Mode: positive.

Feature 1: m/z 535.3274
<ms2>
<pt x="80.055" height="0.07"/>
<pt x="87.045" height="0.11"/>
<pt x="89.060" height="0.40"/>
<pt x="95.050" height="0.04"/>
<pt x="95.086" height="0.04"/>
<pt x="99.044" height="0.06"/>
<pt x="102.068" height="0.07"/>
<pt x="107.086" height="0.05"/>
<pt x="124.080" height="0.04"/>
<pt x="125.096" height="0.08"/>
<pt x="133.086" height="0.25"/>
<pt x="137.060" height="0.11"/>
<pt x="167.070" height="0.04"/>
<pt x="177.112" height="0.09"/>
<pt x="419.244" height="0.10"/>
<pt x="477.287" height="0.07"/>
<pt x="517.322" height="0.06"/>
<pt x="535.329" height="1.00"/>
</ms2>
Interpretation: Tentative formulas, best first: C30H47O8+ (score 0.61, explains 84%). Assuming C30H47O8+: fragments: 477.287 C27H41O7+, 419.244 C24H35O6+, 167.070 C9H11O3+, 137.060 C8H9O2+, 125.096 C8H13O+, 107.086 C8H11+, 99.044 C5H7O2+, 95.086 C7H11+, 95.050 C6H7O+, 87.045 C4H7O2+. Eluted at 3.9 min.

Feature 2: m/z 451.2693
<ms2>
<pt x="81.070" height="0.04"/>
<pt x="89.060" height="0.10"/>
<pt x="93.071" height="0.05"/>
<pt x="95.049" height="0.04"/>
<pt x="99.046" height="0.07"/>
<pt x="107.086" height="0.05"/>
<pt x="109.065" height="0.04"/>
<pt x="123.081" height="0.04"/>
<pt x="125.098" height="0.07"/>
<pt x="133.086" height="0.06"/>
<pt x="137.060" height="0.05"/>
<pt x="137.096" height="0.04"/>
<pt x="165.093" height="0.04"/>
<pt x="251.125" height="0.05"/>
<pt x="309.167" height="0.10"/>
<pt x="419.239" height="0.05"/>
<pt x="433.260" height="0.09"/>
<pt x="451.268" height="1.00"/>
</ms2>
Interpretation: Precursor loses H2O to 433.260. Low-mass fragments fit 123.081 C8H11O+, 109.065 C7H9O+, 107.086 C8H11+, 95.049 C6H7O+, 89.060 C4H9O2+, 81.070 C6H9+. Eluted at 3.9 min.

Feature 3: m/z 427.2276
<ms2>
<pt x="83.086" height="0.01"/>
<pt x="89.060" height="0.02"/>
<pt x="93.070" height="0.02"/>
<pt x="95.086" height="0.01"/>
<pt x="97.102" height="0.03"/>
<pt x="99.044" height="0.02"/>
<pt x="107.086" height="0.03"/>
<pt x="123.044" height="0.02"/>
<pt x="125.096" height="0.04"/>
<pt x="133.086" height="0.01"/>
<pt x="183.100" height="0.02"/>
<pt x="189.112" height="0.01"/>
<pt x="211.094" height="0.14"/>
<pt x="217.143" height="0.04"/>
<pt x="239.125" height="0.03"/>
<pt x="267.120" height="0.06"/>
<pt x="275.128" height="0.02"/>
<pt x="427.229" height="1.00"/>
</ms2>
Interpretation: Best ion formula, uncertain: C20H36NaO8+. Eluted at 3.8 min.
Peak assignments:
427.229: C20H36NaO8+ (precursor)
267.120: C12H20NaO5+
239.125: C11H20NaO4+
217.143: C11H21O4+
211.094: C9H16NaO4+
189.112: C9H17O4+
125.096: C8H13O+
123.044: C7H7O2+
107.086: C8H11+
99.044: C5H7O2+
97.102: C7H13+
95.086: C7H11+
93.070: C7H9+
89.060: C4H9O2+
83.086: C6H11+

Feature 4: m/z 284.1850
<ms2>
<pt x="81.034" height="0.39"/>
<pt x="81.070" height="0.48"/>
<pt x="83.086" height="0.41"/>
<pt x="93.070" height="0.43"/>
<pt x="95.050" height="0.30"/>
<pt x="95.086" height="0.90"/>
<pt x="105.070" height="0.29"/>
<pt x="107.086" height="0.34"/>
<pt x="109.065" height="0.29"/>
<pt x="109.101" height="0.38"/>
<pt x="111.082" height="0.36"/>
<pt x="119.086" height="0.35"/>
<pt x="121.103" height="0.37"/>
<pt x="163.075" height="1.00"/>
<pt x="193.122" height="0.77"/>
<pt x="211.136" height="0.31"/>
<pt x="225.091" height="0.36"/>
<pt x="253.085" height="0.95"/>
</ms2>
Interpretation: Ion formula C15H26NO4+; adduct and structure open. Eluted at 3.8 min.

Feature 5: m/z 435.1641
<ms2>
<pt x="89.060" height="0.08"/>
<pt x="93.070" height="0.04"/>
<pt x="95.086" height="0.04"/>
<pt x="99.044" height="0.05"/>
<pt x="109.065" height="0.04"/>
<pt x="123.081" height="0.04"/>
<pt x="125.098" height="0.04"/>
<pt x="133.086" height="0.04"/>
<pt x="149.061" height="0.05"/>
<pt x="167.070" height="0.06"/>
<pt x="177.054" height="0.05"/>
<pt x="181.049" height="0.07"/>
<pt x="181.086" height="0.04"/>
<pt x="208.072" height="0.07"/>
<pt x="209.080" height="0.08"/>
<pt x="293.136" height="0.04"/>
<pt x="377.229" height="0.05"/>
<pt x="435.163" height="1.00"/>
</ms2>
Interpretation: Best ion formula, uncertain: C22H27O9+. This ion alone may not settle the call. Estimated probability 0.58. Eluted at 3.9 min.
Peak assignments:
435.163: C22H27O9+ (precursor)
209.080: C11H13O4+
208.072: C11H12O4+•
181.086: C10H13O3+
181.049: C9H9O4+
177.054: C10H9O3+
167.070: C9H11O3+
123.081: C8H11O+
109.065: C7H9O+
99.044: C5H7O2+
95.086: C7H11+
93.070: C7H9+
89.060: C4H9O2+

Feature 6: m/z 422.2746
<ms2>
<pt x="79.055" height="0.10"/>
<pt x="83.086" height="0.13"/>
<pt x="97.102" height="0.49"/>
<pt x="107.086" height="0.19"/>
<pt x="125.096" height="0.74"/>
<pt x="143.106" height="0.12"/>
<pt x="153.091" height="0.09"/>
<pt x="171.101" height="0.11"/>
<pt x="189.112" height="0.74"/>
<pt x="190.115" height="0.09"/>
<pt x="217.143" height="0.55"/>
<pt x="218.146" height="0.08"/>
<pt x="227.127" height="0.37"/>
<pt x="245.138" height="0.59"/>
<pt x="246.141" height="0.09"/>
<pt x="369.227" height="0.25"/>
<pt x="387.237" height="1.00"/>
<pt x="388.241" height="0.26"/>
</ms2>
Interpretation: Best ion formula, uncertain: C20H40NO8+. Eluted at 3.8 min.
Peak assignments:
387.237: C20H35O7+ loss of H2O + NH3
369.227: C20H33O6+ loss of 2 H2O + NH3
245.138: C12H21O5+
227.127: C12H19O4+
217.143: C11H21O4+
189.112: C9H17O4+
171.101: C9H15O3+
153.091: C9H13O2+
143.106: C8H15O2+
125.096: C8H13O+
107.086: C8H11+
97.102: C7H13+
83.086: C6H11+
79.055: C6H7+

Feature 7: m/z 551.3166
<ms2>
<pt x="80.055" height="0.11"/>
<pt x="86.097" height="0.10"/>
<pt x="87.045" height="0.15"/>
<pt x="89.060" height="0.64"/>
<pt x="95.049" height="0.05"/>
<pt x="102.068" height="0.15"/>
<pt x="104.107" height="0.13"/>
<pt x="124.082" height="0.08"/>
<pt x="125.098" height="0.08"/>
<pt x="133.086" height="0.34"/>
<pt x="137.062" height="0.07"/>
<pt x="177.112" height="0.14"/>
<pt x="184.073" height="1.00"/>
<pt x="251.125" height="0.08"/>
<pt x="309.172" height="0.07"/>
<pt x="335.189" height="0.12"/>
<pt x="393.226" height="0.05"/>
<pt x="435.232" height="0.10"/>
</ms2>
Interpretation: Low-mass fragments fit 104.107 C5H14NO+, 95.049 C6H7O+, 89.060 C4H9O2+, 87.045 C4H7O2+, 86.097 C5H12N+. Eluted at 3.9 min.

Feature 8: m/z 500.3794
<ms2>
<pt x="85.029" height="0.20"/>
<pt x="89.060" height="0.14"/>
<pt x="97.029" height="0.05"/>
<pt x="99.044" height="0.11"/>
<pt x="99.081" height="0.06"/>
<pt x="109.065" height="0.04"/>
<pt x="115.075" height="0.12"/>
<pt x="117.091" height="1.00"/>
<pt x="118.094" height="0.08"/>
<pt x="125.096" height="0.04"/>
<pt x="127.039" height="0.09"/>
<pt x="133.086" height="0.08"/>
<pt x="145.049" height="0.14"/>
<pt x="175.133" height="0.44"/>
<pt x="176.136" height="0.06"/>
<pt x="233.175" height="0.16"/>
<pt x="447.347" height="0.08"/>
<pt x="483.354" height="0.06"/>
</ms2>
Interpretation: Likely PPG (8), CC(O)COC(C)COC(C)COC(C)COC(C)COC(C)COC(C)COC(C)CO (C24H50O9, [M+NH4]+). Likely class: Organooxygen compounds. Estimated probability 0.71. Eluted at 3.9 min.
Peak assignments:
483.354: C24H51O9+ loss of NH3
233.175: C12H25O4+
175.133: C9H19O3+
145.049: C6H9O4+
127.039: C6H7O3+
125.096: C8H13O+
117.091: C6H13O2+
115.075: C6H11O2+
99.081: C6H11O+
99.044: C5H7O2+
97.029: C5H5O2+
89.060: C4H9O2+
85.029: C4H5O2+
Candidates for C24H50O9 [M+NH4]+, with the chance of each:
PPG (8), CC(O)COC(C)COC(C)COC(C)COC(C)COC(C)COC(C)COC(C)CO 0.71
OCCCOCCCOCCCOCCCOCCCOCCCOCCCOCCCO 0.05
CC(O)COC(C)COC(C)COC(C)COCC(C)OCC(C)OCC(C)OCC(C)O 0.04
none of these 0.20

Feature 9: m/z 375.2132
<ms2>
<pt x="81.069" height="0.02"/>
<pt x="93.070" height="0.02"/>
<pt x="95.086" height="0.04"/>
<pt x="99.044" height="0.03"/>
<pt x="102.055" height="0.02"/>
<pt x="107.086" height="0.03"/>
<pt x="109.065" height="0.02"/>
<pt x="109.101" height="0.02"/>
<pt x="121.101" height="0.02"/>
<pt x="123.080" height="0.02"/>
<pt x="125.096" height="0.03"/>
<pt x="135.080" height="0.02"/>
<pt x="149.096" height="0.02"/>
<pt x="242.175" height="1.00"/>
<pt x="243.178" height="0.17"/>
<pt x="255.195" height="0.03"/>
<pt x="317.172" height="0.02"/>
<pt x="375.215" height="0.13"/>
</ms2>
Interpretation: Best ion formula, uncertain: C20H32NaO5+. This ion alone may not settle the call. Some main peaks are unassigned, so the spectrum may be mixed. Eluted at 3.9 min.

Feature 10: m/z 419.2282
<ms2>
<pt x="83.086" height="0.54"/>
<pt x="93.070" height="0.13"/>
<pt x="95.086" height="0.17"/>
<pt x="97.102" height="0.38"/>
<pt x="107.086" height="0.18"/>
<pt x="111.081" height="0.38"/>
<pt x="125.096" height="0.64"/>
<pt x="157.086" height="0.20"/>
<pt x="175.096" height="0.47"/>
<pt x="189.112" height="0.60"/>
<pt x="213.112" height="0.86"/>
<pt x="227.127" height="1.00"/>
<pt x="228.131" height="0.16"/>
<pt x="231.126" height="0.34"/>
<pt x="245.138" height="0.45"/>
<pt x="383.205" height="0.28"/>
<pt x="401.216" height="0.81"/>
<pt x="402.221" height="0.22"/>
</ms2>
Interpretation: Best ion formula, uncertain: C20H35O9+. Eluted at 3.8 min.
Peak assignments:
401.216: C20H33O8+ loss of H2O
383.205: C20H31O7+ loss of 2 H2O
245.138: C12H21O5+
227.127: C12H19O4+
213.112: C11H17O4+
189.112: C9H17O4+
175.096: C8H15O4+
157.086: C8H13O3+
125.096: C8H13O+
111.081: C7H11O+
107.086: C8H11+
97.102: C7H13+
95.086: C7H11+
93.070: C7H9+
83.086: C6H11+

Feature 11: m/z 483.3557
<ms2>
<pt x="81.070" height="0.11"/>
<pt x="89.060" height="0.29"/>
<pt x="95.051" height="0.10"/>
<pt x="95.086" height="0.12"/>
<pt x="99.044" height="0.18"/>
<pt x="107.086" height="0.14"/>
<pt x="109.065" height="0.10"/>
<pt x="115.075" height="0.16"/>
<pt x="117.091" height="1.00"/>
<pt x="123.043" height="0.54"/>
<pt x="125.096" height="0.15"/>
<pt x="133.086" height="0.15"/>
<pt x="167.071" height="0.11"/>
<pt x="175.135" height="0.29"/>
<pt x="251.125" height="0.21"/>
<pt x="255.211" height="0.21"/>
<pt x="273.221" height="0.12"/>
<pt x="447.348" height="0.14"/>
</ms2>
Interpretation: Low-mass fragments fit 125.096 C8H13O+, 117.091 C6H13O2+, 115.075 C6H11O2+, 109.065 C7H9O+, 107.086 C8H11+, 99.044 C5H7O2+, 95.086 C7H11+, 89.060 C4H9O2+, 81.070 C6H9+. Tentative formulas, best first: C23H52N2O6P+ (score 0.09, explains 87%). Eluted at 3.9 min.

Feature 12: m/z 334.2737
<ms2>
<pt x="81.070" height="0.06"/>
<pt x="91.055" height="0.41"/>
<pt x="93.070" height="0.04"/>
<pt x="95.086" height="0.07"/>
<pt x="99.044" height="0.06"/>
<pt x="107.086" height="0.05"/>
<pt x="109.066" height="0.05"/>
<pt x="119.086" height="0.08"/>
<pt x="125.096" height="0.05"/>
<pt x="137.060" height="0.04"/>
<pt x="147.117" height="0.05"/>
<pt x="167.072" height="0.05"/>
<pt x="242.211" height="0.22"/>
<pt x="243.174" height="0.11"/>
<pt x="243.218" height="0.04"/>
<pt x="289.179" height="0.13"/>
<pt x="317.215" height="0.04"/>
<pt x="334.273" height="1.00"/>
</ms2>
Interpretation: C21H36NO2+; most likely C21H36NO2 as [M]+. No structure assigned. Estimated probability 0.84. Eluted at 3.9 min.
Peak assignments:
334.273: C21H36NO2+ (precursor)
242.211: C14H28NO2+ loss of C7H8
147.117: C11H15+
137.060: C8H9O2+
125.096: C8H13O+
119.086: C9H11+
107.086: C8H11+
99.044: C5H7O2+
95.086: C7H11+
93.070: C7H9+
91.055: C7H7+
81.070: C6H9+
Candidates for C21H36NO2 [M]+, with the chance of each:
C[N+](C)(CCCCCCCCCCCC(=O)O)Cc1ccccc1 (in silico) 0.21
none of these 0.79

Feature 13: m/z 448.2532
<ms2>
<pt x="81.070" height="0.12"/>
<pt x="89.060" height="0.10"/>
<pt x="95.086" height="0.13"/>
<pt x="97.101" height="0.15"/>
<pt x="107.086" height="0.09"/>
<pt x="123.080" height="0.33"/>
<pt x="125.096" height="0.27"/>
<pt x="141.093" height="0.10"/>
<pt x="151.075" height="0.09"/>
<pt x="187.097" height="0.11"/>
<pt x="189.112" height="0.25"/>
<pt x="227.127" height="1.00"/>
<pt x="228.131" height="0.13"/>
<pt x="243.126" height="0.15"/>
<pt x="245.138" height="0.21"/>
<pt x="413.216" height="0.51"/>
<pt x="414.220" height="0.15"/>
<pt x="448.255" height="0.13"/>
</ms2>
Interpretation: Best ion formula, uncertain: C21H38NO9+. Eluted at 3.8 min.
Peak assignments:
448.255: C21H38NO9+ (precursor)
413.216: C21H33O8+ loss of H2O + NH3
245.138: C12H21O5+
243.126: C15H17NO2+•
227.127: C12H19O4+
189.112: C9H17O4+
187.097: C9H15O4+
151.075: C9H11O2+
125.096: C8H13O+
123.080: C8H11O+
107.086: C8H11+
97.101: C7H13+
95.086: C7H11+
89.060: C4H9O2+
81.070: C6H9+

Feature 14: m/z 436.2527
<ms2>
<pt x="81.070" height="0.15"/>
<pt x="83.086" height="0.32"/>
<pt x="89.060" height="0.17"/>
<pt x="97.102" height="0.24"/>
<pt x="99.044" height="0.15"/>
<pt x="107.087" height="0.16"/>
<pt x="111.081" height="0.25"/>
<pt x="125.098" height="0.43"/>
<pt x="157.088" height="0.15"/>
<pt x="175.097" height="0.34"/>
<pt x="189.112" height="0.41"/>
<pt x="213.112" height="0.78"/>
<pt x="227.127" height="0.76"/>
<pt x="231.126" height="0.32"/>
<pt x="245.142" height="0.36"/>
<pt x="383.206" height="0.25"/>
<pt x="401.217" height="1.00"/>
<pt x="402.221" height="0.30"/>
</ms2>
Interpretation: Best ion formula, uncertain: C20H38NO9+. Estimated probability 0.85. Eluted at 3.9 min.
Peak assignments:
401.217: C20H33O8+ loss of H2O + NH3
383.206: C20H31O7+ loss of 2 H2O + NH3
231.126: C14H17NO2+•
227.127: C12H19O4+
213.112: C11H17O4+
189.112: C9H17O4+
175.097: C8H15O4+
157.088: C11H11N+•
111.081: C7H11O+
99.044: C5H7O2+
97.102: C7H13+
89.060: C4H9O2+
83.086: C6H11+
81.070: C6H9+

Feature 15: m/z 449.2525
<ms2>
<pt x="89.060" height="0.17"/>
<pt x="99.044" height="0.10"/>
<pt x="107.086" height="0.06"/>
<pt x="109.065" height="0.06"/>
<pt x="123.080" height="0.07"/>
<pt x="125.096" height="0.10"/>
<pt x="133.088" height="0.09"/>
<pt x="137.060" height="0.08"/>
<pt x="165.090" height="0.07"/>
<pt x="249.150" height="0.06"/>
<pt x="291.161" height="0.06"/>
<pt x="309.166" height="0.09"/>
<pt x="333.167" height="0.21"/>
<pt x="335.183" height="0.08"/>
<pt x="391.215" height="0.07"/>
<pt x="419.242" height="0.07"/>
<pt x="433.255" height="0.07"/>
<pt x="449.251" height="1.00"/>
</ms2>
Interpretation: Best ion formula, uncertain: C23H38NaO7+. This scan alone may not settle the call. Estimated probability 0.73. Eluted at 3.9 min.
Peak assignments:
449.251: C23H38NaO7+ (precursor)
419.242: C22H36NaO6+ loss of CH2O
335.183: C17H28NaO5+
333.167: C17H26NaO5+
309.166: C15H26NaO5+
165.090: C10H13O2+
137.060: C8H9O2+
125.096: C8H13O+
123.080: C8H11O+
109.065: C7H9O+
107.086: C8H11+
99.044: C5H7O2+
89.060: C4H9O2+

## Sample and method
Listed for the study as a whole: Homo sapiens, environmental samples
Instrument: Orbitrap (Q-Exactive)
Preparation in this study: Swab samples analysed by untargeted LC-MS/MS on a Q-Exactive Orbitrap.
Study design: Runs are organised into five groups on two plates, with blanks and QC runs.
Material: swab
